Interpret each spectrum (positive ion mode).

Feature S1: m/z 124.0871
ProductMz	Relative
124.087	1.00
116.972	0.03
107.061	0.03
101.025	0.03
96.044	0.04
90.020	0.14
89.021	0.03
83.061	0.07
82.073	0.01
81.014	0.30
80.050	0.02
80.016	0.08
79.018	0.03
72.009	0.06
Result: C6H10N3+; most likely C6H9N3 as [M+H]+. No structure assigned. tR 10.1 min.

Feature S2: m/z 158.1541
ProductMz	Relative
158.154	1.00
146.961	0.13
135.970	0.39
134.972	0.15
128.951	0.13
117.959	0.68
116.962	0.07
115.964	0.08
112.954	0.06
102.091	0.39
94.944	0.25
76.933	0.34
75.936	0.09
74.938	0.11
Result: C9H20NO+; most likely C9H19NO as [M+H]+. No structure assigned. Some main peaks are unassigned, so the spectrum may be mixed. tR 10.2 min.

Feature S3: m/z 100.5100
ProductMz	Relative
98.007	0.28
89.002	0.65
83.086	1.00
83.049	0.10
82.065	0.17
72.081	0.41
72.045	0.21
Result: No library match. No confident formula. tR 10.2 min.

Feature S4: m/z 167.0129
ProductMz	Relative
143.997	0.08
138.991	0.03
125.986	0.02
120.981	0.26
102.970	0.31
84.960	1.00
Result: Reads as inorganic or metal-containing ion. Confidence 0.80. tR 10.2 min.

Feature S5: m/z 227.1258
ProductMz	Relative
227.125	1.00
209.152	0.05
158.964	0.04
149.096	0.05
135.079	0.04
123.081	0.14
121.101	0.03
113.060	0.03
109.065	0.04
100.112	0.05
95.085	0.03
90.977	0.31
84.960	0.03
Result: Ion formula probably C10H20NaO4+. The call may need more than this one scan. tR 10.1 min.

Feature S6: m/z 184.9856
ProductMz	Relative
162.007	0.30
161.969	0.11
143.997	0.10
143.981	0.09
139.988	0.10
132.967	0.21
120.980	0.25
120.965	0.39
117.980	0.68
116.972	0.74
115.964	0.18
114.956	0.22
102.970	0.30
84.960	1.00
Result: Reads as inorganic or metal-containing ion. Confidence 0.80. tR 10.3 min.

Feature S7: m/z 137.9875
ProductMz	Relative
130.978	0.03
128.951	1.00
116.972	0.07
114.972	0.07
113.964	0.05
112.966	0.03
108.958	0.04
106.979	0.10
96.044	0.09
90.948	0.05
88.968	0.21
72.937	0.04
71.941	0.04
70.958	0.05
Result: Reads as inorganic or metal-containing ion. Confidence 0.80. tR 10.2 min.

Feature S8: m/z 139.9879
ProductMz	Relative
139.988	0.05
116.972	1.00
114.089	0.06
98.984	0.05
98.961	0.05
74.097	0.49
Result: Reads as inorganic or metal-containing ion. Confidence 0.80. tR 10.1 min.

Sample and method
Acquired on: Q Exactive
Sample metadata: method: Q Exactive, Scherzo column; run type: blank
Dataset: Fungal symbiont annotation validation
Tags: Fungal symbiont
